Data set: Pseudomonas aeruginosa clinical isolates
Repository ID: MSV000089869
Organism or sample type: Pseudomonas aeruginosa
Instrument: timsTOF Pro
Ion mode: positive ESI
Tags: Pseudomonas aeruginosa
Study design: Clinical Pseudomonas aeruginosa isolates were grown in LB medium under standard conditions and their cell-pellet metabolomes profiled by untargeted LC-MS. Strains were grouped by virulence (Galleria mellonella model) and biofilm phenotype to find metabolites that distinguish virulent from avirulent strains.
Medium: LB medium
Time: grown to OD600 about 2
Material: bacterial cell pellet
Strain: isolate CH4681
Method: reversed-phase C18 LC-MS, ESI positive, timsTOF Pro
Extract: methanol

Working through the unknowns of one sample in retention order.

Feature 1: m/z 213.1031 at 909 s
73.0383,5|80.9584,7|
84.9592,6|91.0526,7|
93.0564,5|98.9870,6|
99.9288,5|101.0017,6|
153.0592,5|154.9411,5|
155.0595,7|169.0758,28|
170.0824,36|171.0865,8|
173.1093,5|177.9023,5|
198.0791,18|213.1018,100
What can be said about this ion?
Composition C13H13N2O+; not identified further. This scan alone may not settle the call.

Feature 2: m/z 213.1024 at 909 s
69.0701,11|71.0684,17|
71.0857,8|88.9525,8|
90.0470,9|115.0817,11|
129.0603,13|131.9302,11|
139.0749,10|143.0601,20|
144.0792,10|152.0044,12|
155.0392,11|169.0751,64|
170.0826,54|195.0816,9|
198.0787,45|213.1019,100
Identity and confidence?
Likely formula C13H12N2O ([M+H]+, ion C13H13N2O+).

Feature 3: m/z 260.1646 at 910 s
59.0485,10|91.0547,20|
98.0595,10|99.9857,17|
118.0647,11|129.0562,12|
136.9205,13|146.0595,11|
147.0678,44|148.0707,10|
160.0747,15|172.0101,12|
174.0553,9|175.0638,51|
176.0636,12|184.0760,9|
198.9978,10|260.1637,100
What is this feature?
Likely formula C16H21NO2 ([M+H]+, ion C16H22NO2+).

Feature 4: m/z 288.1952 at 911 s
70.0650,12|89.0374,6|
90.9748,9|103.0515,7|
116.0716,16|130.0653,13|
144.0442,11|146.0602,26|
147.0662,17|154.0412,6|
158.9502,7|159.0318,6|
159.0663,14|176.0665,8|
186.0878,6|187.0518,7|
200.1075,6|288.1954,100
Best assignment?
Composition C18H26NO2+; not identified further. This scan alone may not settle the call.

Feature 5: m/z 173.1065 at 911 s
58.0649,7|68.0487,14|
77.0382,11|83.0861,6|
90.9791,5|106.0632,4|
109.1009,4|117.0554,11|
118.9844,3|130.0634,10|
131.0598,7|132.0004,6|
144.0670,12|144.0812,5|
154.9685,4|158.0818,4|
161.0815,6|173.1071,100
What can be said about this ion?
Tentative composition C11H13N2+. This scan alone may not settle the call.

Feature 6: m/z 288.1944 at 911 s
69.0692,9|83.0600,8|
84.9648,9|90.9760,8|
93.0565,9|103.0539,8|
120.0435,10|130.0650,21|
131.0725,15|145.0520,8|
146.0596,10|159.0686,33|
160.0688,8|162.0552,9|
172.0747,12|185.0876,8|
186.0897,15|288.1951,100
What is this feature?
Low-mass fragments fit 146.0596 C9H8NO+, 130.0650 C9H8N+, 103.0539 C8H7+, 83.0600 C4H7N2+.

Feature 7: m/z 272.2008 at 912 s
68.0127,1|92.0618,1|
120.0442,1 "C7H6NO+"|130.0650,9 "C9H8N+"|
131.0719,1|144.0451,2 "C9H6NO+ (piece *c1cc(=O)c2ccccc2[nH]1)"|
145.0522,1|146.0585,1|
158.0598,5 "C10H8NO+ (piece *Cc1cc(=O)c2ccccc2[nH]1)"|159.0678,29 "C10H9NO+•"|
160.0721,3|167.0619,1|
172.0759,19 "C11H10NO+ (piece *CCc1cc(=O)c2ccccc2[nH]1)"|173.0804,2|
184.0753,1|185.0811,1|
186.0912,2 "C12H12NO+ (piece *CCCc1cc(=O)c2ccccc2[nH]1)"|272.2012,100 "precursor"
What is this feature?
Likely 2-Nonylquinolin-4(1h)-One, CCCCCCCCCc1cc(=O)c2ccccc2[nH]1 (C18H25NO, [M+H]+). Class: Quinolines and derivatives. (p = 0.75).
Ranked candidates for C18H25NO [M+H]+: 2-Nonylquinolin-4(1h)-One, CCCCCCCCCc1cc(=O)c2ccccc2[nH]1 (75%); something else (25%)

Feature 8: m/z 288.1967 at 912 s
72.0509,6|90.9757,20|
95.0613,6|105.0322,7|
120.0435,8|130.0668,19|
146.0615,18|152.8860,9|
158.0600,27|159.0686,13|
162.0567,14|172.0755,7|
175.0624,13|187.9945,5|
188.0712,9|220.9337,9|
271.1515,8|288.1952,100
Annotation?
Composition C18H26NO2+; not identified further. This scan alone may not settle the call.

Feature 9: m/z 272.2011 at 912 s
68.0126,1 "C3H2NO+"|105.0325,2 "C7H5O+"|
120.0440,4 "C7H6NO+"|130.0648,8 "C9H8N+"|
131.0684,2|144.0437,1|
145.0514,1|158.0603,5 "C10H8NO+ (piece *Cc1cc(=O)c2ccccc2[nH]1)"|
159.0673,34 "C10H9NO+•"|160.0710,2|
172.0755,21 "C11H10NO+ (piece *CCc1cc(=O)c2ccccc2[nH]1)"|173.0793,3|
184.0782,2|185.0793,2|
186.0902,2|272.2011,100 "precursor"
Identity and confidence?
Likely 2-Nonylquinolin-4(1h)-One, CCCCCCCCCc1cc(=O)c2ccccc2[nH]1 (C18H25NO, [M+H]+). (p = 0.75).
Ranked candidates for C18H25NO [M+H]+: 2-Nonylquinolin-4(1h)-One, CCCCCCCCCc1cc(=O)c2ccccc2[nH]1 (75%); something else (25%)

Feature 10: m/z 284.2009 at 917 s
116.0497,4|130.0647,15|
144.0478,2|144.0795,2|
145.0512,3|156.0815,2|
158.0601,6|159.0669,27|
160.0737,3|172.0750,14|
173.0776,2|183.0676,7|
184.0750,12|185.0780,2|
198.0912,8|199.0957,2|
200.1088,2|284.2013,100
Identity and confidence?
Low-mass fragments fit 130.0647 C9H8N+, 116.0497 C8H6N+.

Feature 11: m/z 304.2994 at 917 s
58.0652,18 "C3H8N+"|71.0665,4|
91.0542,100 "C7H7+"|141.0690,4|
157.0883,3|181.0033,4|
212.2355,36|213.2361,7|
218.0797,3|304.3007,21 "precursor"
Which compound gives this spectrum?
Benzododecinium, CCCCCCCCCCCC[N+](C)(C)Cc1ccccc1 or a close isomer (C21H38N, [M]+). Class: Benzene and substituted derivatives. This scan alone may not settle the call. (p = 0.90).
Ranked candidates for C21H38N [M]+: Benzododecinium, CCCCCCCCCCCC[N+](C)(C)Cc1ccccc1 (90%); something else (10%)

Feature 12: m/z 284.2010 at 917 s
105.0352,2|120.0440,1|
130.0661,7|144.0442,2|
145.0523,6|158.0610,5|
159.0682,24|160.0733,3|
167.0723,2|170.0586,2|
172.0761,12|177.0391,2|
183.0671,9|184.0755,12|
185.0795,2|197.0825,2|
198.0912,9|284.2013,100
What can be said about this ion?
Ranked ion formulas (unconfirmed): C19H26NO+ (score 0.89, explains 52%). Top candidate: [M+H]+ of C19H25NO. Under C19H26NO+: assigned ions: 198.0912 C13H12NO+, 184.0755 C12H10NO+, 172.0761 C11H10NO+, 144.0442 C9H6NO+, 120.0440 C7H6NO+.

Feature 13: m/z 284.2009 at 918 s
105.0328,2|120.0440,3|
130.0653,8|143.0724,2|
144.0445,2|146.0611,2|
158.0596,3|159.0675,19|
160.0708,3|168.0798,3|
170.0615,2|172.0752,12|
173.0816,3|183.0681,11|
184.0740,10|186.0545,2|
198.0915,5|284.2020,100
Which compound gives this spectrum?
Ranked ion formulas (unconfirmed): C19H26NO+ (score 0.82, explains 62%). Top candidate: [M+H]+ of C19H25NO. Under C19H26NO+: assigned ions: 198.0915 C13H12NO+, 172.0752 C11H10NO+, 168.0798 C12H10N+, 158.0596 C10H8NO+, 144.0445 C9H6NO+, 130.0653 C9H8N+, 120.0440 C7H6NO+, 105.0328 C7H5O+.

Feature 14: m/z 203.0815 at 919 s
75.0217,5|77.0386,6 "C6H5+ phenyl"|
78.0322,5|84.9619,5|
90.0513,5|93.0718,4|
103.0549,4|105.0484,5|
117.0590,5|129.0445,6 "C8H5N2+ (C3H6O2 lost)"|
130.0637,12|132.0446,3|
143.0756,5|157.0294,6|
184.0639,4|185.0709,100 "C11H9N2O+ (H2O lost)"|
186.0738,13|203.0810,41 "precursor"
Which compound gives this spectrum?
Likely Vasicinone, O=c1c2ccccc2nc2n1CCC2O (C11H10N2O2, [M+H]+). Class: Diazanaphthalenes. This scan alone may not settle the call. (p = 0.82).
Ranked candidates for C11H10N2O2 [M+H]+: Vasicinone, O=c1c2ccccc2nc2n1CCC2O (82%); something else (18%)

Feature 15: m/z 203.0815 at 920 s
50.0140,5|54.0349,4|
66.0460,4|78.0418,5|
81.0331,6 "C5H5O+"|88.9855,6|
101.8958,4|104.0277,6|
105.0319,9|117.0594,5|
142.9662,4|156.8900,5|
162.9719,7|167.0582,5|
169.0545,5|185.0715,100 "C11H9N2O+ (H2O lost)"|
186.0746,12|203.0824,69 "precursor"
What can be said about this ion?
Tentatively Vasicinone, O=c1c2ccccc2nc2n1CCC2O or a related isomer (C11H10N2O2, [M+H]+). (p = 0.60).
Ranked candidates for C11H10N2O2 [M+H]+: Vasicinone, O=c1c2ccccc2nc2n1CCC2O (39%); something else (61%)

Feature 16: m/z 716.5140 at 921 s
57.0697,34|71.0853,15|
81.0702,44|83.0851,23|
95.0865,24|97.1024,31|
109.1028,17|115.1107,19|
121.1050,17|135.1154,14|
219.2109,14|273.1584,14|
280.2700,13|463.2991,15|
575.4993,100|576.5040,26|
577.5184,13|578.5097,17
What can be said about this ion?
Low-mass fragments fit 83.0851 C6H11+, 81.0702 C6H9+, 71.0853 C5H11+, 57.0697 C4H9+.

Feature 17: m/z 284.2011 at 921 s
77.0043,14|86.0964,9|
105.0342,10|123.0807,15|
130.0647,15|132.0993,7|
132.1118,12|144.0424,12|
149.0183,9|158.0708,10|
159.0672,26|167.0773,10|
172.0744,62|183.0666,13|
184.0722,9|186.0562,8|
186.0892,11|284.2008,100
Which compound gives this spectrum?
Composition C19H26NO+; not identified further. This scan alone may not settle the call.

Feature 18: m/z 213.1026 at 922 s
55.0546,6 "C4H7+"|71.0692,4|
81.0693,4 "C6H9+"|86.0980,6|
89.0595,4|93.0585,4|
96.9210,3|127.0345,3|
142.0665,4|144.0796,3|
144.0931,4 "C11H12+•"|155.0608,4 "C10H7N2+ (C3H6O lost)"|
169.0750,21 "C11H9N2+ (C2H4O lost)"|170.0831,23 "C11H10N2+•"|
173.1093,3|194.9091,3|
198.0786,16 "C12H10N2O+•"|213.1021,100 "precursor"
Identity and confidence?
Likely formula C13H12N2O ([M+H]+, ion C13H13N2O+). This scan alone may not settle the call. (p = 0.88).
Ranked candidates for C13H12N2O [M+H]+: Harmine, COc1ccc2c(c1)[nH]c1c(C)nccc12 (35%); 6-Methoxyharman, COc1ccc2[nH]c3c(C)nccc3c2c1 (9%); something else (56%)

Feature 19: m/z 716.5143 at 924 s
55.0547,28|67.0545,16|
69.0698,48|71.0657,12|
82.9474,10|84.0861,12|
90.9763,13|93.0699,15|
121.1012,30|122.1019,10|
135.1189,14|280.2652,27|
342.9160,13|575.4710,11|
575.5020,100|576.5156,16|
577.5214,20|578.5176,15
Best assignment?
Low-mass fragments fit 121.1012 C9H13+, 93.0699 C7H9+, 69.0698 C5H9+, 67.0545 C5H7+, 55.0547 C4H7+.

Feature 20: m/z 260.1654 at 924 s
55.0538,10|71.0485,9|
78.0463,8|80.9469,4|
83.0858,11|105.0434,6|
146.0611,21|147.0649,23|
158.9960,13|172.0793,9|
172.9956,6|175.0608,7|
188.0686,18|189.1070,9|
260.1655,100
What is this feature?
Composition C16H22NO2+; not identified further. This scan alone may not settle the call.

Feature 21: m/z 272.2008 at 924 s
69.0326,1|82.9441,1|
110.1038,1|115.0522,1|
116.0507,2|120.0442,3 "C7H6NO+"|
130.0655,9 "C9H8N+"|131.0695,2|
144.0441,2 "C9H6NO+ (piece *c1cc(=O)c2ccccc2[nH]1)"|158.0597,3 "C10H8NO+ (piece *Cc1cc(=O)c2ccccc2[nH]1)"|
159.0676,34 "C10H9NO+•"|160.0729,3|
172.0762,23 "C11H10NO+ (piece *CCc1cc(=O)c2ccccc2[nH]1)"|173.0795,2|
184.0714,2|185.0797,2|
189.1111,1|272.2017,100 "precursor"
Which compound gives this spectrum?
Likely 2-Nonylquinolin-4(1h)-One, CCCCCCCCCc1cc(=O)c2ccccc2[nH]1 (C18H25NO, [M+H]+). Class: Quinolines and derivatives. (p = 0.73).
Ranked candidates for C18H25NO [M+H]+: 2-Nonylquinolin-4(1h)-One, CCCCCCCCCc1cc(=O)c2ccccc2[nH]1 (73%); something else (27%)

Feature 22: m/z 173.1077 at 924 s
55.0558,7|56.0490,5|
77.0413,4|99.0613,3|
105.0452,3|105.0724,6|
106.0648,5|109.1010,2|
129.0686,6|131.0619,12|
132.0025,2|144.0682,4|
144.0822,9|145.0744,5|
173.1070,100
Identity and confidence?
Tentative composition C11H13N2+. This scan alone may not settle the call.

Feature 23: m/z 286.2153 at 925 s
70.0648,23 "C4H8N+"|81.0330,13 "C5H5O+"|
82.9462,13|86.0965,100 "C5H12N+"|
87.1002,20|130.0658,11 "C9H8N+"|
132.0576,19 "C9H8O+•"|137.1378,14|
145.0539,13|150.9759,11|
171.1000,13|172.0762,88 "C11H10NO+"|
173.0796,32|175.0595,16|
186.0561,40|188.0712,19|
200.9259,12|286.2165,89 "precursor"
Annotation?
Likely formula C19H27NO ([M+H]+, ion C19H28NO+). This scan alone may not settle the call. (p = 0.75)

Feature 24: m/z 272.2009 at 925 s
68.0130,2 "C3H2NO+"|69.0713,1|
91.0537,2 "C7H7+"|92.0621,2|
120.0454,2|129.0722,1|
130.0648,12 "C9H8N+"|145.0500,2|
150.9355,1|158.0608,9 "C10H8NO+ (piece *Cc1cc(=O)c2ccccc2[nH]1)"|
159.0677,29 "C10H9NO+•"|160.0731,6|
169.0838,2|172.0758,27 "C11H10NO+ (piece *CCc1cc(=O)c2ccccc2[nH]1)"|
173.0804,7|185.0789,4|
186.0910,7 "C12H12NO+ (piece *CCCc1cc(=O)c2ccccc2[nH]1)"|272.2016,100 "precursor"
Which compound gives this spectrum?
Likely 2-Nonylquinolin-4(1h)-One, CCCCCCCCCc1cc(=O)c2ccccc2[nH]1 (C18H25NO, [M+H]+). (p = 0.73).
Ranked candidates for C18H25NO [M+H]+: 2-Nonylquinolin-4(1h)-One, CCCCCCCCCc1cc(=O)c2ccccc2[nH]1 (73%); something else (27%)

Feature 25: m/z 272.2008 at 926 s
51.0230,2 "C4H3+"|68.0127,2 "C3H2NO+"|
80.9469,2|83.0844,1|
92.0493,1|120.0429,5|
130.0635,9|132.0786,2|
144.0451,2 "C9H6NO+ (piece *c1cc(=O)c2ccccc2[nH]1)"|146.0575,1|
156.0770,1|158.0605,5 "C10H8NO+ (piece *Cc1cc(=O)c2ccccc2[nH]1)"|
159.0680,37 "C10H9NO+•"|160.0692,5|
172.0760,35 "C11H10NO+ (piece *CCc1cc(=O)c2ccccc2[nH]1)"|185.0800,4|
186.0890,4|272.2013,100 "precursor"
What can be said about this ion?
Likely 2-Nonylquinolin-4(1h)-One, CCCCCCCCCc1cc(=O)c2ccccc2[nH]1 (C18H25NO, [M+H]+). Class: Quinolines and derivatives. (p = 0.73).
Ranked candidates for C18H25NO [M+H]+: 2-Nonylquinolin-4(1h)-One, CCCCCCCCCc1cc(=O)c2ccccc2[nH]1 (73%); something else (27%)
